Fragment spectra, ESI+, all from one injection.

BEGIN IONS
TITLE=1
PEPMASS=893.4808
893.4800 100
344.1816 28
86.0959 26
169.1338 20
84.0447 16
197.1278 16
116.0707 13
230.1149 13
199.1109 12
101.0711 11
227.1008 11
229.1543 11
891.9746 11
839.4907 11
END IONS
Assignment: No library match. Formula: undetermined. By mass alone: 169.1338 C9H17N2O+, 116.0707 C5H10NO2+, 101.0711 C4H9N2O+, 86.0959 C5H12N+, 84.0447 C4H6NO+. RT 645 s.

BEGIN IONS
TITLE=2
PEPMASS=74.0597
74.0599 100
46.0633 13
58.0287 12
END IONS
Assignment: Ion formula C3H8NO+; adduct and structure open. Possibly formed in the source. RT 649 s.

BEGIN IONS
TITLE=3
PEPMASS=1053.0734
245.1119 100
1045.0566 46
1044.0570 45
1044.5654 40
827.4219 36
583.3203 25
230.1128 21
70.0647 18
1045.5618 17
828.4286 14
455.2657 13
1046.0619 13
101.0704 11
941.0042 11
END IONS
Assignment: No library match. Formula: undetermined. By mass alone: 101.0704 C4H9N2O+, 70.0647 C4H8N+. RT 668 s.

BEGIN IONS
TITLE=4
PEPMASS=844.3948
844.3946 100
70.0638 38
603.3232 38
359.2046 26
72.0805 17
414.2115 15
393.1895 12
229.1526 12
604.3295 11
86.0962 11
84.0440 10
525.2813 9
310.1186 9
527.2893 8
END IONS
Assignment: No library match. Formula: undetermined. By mass alone: 86.0962 C5H12N+, 84.0440 C4H6NO+, 72.0805 C4H10N+. RT 674 s.

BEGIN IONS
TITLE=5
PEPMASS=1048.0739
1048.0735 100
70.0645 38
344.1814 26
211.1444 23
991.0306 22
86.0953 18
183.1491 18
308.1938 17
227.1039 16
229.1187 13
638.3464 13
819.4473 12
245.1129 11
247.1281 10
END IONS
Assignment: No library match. Formula: undetermined. By mass alone: 70.0645 C4H8N+. RT 675 s.

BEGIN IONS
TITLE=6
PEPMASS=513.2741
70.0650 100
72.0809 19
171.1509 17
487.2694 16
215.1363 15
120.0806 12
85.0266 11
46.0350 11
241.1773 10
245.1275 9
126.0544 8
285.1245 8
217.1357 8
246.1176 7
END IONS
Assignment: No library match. Formula: undetermined. By mass alone: 120.0806 C8H10N+, 72.0809 C4H10N+, 70.0650 C4H8N+. RT 752 s.

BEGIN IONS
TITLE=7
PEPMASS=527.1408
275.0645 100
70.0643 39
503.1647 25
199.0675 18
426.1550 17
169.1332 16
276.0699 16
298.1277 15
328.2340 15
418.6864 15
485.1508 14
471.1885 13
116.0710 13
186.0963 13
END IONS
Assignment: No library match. Formula: undetermined. By mass alone: 116.0710 C5H10NO2+. RT 759 s.

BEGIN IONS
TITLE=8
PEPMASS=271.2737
72.0805 100 C4H10N+ (C12H25NO lost)
254.2485 61 C16H32NO+ (NH3 lost)
95.0861 24 C7H11+ (C9H24N2O lost)
183.1764 24
89.1061 19
55.0534 12 C4H7+
255.2513 10
109.1019 8 C8H13+ (C8H22N2O lost)
200.2016 7 C12H26NO+ (C4H9N lost)
58.9600 7
57.0680 6
71.0862 6 C5H11+
183.0730 6
73.0820 5
END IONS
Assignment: C16H35N2O+; most likely C16H34N2O as [M+H]+. No structure assigned. This scan alone may not settle the call. Confidence 0.88. RT 761 s.
Structure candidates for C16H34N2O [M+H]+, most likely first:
  putrescine-C12:0, CCCCCCCCCCCC(=O)NCCCCN, p=29%
  other, p=71%

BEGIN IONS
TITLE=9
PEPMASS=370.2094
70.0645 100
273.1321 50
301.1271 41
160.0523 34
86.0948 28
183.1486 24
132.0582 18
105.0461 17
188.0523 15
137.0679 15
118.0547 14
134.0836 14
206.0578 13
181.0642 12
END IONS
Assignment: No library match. Formula: undetermined. By mass alone: 70.0645 C4H8N+. RT 769 s.

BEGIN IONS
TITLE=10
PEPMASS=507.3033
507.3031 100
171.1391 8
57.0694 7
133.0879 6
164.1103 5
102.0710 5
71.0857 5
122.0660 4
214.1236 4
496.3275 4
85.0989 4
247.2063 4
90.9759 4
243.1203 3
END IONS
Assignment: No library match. Formula: undetermined. By mass alone: 71.0857 C5H11+, 57.0694 C4H9+. RT 1034 s.

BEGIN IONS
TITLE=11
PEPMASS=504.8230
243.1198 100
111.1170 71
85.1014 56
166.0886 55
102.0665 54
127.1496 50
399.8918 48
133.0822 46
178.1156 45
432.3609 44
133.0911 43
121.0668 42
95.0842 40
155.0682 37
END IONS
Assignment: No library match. Formula: undetermined. By mass alone: 111.1170 C8H15+, 85.1014 C6H13+. RT 1037 s.

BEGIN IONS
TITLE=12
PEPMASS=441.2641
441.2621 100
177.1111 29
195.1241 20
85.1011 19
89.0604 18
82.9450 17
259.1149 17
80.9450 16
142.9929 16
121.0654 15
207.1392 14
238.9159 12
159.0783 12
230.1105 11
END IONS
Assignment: Best ion formula, uncertain: C27H37O5+. This scan alone may not settle the call. RT 1037 s.

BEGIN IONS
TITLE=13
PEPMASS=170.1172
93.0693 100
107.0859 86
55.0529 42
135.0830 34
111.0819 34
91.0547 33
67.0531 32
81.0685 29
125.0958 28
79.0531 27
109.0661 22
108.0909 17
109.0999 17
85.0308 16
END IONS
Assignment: Ion formula C9H16NO2+; adduct and structure open. This scan alone may not settle the call. RT 1075 s.

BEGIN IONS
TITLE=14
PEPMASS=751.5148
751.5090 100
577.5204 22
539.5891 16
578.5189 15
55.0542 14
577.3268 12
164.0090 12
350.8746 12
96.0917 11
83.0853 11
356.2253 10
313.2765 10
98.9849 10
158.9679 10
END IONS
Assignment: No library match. Formula: undetermined. By mass alone: 83.0853 C6H11+, 55.0542 C4H7+. RT 1107 s.

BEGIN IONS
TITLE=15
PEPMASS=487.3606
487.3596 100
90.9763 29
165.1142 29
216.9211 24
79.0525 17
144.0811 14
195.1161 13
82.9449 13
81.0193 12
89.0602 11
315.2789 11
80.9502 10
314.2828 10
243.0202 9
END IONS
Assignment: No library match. Formula: undetermined. By mass alone: 144.0811 C10H10N+, 89.0602 C4H9O2+. RT 1142 s.

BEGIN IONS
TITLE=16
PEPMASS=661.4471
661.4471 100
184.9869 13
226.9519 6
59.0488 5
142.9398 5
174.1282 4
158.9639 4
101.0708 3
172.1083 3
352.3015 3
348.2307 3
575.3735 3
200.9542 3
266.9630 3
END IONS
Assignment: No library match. Formula: undetermined. By mass alone: 174.1282 C12H16N+, 101.0708 C4H9N2O+, 59.0488 C3H7O+. RT 1292 s.

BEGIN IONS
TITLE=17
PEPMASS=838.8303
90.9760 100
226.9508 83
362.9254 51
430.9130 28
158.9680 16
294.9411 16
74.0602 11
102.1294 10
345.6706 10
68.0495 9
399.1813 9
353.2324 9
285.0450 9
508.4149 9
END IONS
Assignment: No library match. Formula: undetermined. By mass alone: 74.0602 C3H8NO+, 68.0495 C4H6N+. RT 1433 s.

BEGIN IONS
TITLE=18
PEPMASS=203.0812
185.0705 100 C11H9N2O+ (H2O lost)
186.0740 25
82.0288 16 C4H4NO+ (C7H7NO lost)
203.0811 14 precursor
121.0864 13
76.0304 11 C6H4+•
131.9648 10
78.0482 9
102.0932 9
129.0579 9
133.0784 8
145.0405 7 C8H5N2O+ (C3H6O lost)
62.0594 6
157.0770 6 C10H9N2+ (CH2O2 lost)
END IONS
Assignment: [M+H]+ of C11H10N2O2; probably Vasicinone, O=c1c2ccccc2nc2n1CCC2O or a near isomer. Confidence 0.80. RT 1477 s.
Structure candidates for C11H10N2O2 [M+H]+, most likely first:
  Vasicinone, O=c1c2ccccc2nc2n1CCC2O, p=41%
  other, p=59%

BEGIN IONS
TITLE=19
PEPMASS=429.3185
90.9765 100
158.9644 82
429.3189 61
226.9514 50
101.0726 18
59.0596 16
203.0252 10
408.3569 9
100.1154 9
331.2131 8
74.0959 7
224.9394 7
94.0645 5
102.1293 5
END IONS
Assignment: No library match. Formula: undetermined. By mass alone: 94.0645 C6H8N+, 74.0959 C4H12N+. RT 1529 s.

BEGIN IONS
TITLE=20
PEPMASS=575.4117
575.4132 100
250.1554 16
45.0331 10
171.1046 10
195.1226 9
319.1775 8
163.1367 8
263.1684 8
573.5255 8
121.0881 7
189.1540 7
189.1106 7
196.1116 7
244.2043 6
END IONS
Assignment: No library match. Formula: undetermined. By mass alone: 45.0331 C2H5O+. RT 1594 s.

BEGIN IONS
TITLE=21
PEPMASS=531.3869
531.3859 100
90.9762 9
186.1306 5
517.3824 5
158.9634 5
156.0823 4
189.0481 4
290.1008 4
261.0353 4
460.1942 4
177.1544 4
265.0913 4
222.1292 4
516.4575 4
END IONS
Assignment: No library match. Formula: undetermined. RT 1626 s.

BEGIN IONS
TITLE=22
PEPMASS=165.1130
124.0876 100 C6H10N3+ (C2H3N lost)
138.0813 22
107.0479 11 C5H5N3+•
107.0593 9
120.0831 8
106.0660 8 C7H8N+ (CH5N3 lost)
121.0874 7
136.0983 4
END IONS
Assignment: Best ion formula, uncertain: C8H13N4+. Confidence 0.86. RT 1638 s.

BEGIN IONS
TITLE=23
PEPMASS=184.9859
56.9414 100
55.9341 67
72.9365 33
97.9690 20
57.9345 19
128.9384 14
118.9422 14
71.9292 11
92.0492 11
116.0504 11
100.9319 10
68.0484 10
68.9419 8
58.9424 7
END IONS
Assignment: Likely inorganic or metal-containing ion. Confidence 0.65. RT 1655 s.

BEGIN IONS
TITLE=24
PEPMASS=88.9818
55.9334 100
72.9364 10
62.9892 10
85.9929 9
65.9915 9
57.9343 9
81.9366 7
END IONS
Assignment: Likely inorganic or metal-containing ion. Confidence 0.80. RT 1675 s.

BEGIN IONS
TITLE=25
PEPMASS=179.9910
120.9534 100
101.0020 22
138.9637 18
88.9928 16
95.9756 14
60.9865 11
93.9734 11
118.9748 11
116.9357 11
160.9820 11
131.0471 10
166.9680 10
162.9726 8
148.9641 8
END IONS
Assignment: Likely inorganic or metal-containing ion. Confidence 0.65. RT 1746 s.

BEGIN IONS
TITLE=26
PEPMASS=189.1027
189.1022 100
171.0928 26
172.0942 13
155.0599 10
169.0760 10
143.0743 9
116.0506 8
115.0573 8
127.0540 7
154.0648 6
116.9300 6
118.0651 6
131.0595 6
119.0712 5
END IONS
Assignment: Best ion formula, uncertain: C11H13N2O+. RT 1756 s.

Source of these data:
Organism: Pseudomonas aeruginosa
Instrument: timsTOF Pro
Run details: material: bacterial cell pellet; method: reversed-phase C18 LC-MS, ESI positive, timsTOF Pro; strain: isolate CH2860; time: grown to OD600 about 2; medium: LB medium; extract: methanol
Data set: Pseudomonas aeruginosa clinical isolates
